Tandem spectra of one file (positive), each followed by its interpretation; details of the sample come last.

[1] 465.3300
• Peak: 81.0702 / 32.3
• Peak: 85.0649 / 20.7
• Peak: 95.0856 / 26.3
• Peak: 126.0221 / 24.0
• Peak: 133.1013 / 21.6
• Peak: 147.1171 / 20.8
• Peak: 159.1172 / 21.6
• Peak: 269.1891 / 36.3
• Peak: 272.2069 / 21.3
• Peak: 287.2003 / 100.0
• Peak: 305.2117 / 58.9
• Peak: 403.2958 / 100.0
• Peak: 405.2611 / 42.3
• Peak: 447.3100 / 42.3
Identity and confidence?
Low-mass fragments fit 159.1172 C12H15+, 147.1171 C11H15+, 133.1013 C10H13+, 95.0856 C7H11+, 81.0702 C6H9+. Ranked ion formulas (unconfirmed): C26H45N2O5+, score 0.09. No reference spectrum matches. Retention time: 4.6 min.

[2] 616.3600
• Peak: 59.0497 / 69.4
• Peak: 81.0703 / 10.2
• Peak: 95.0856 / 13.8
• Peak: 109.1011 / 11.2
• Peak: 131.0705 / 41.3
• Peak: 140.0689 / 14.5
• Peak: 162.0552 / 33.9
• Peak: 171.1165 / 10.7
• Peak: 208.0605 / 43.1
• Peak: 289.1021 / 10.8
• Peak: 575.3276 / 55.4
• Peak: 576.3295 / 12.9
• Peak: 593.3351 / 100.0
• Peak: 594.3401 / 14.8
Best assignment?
Low-mass fragments fit 171.1165 C13H15+, 109.1011 C8H13+, 95.0856 C7H11+, 81.0703 C6H9+, 59.0497 C3H7O+. No confident formula. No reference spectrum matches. Retention time: 4.4 min.

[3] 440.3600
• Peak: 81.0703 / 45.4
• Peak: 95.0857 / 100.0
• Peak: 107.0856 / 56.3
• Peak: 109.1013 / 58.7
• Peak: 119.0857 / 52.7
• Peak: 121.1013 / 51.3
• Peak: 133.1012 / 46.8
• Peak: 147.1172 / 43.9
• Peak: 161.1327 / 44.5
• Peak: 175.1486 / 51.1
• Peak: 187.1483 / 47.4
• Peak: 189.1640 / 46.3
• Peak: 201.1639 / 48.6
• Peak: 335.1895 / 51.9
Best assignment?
Low-mass fragments fit 161.1327 C12H17+, 147.1172 C11H15+, 133.1012 C10H13+, 121.1013 C9H13+, 119.0857 C9H11+, 109.1013 C8H13+, 107.0856 C8H11+, 95.0857 C7H11+, 81.0703 C6H9+. No confident formula. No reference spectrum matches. Retention time: 4.4 min.

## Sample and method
Organism or sample type: Mus musculus
Instrument: Q Exactive
Preparation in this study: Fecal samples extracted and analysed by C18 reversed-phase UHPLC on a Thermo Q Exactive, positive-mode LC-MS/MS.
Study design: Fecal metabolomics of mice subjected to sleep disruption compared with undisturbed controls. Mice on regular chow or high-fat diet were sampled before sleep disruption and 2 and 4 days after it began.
This injection: method: C18 RP UHPLC, Q Exactive, positive mode; time: day 4 of sleep disruption; material: feces; strain: C57BL/6N; medium: regular chow diet; treatment: sleep disruption; latitude and longitude as deposited: 42.06 N, 87.67 W
Data set: ONR MouseStudy
Repository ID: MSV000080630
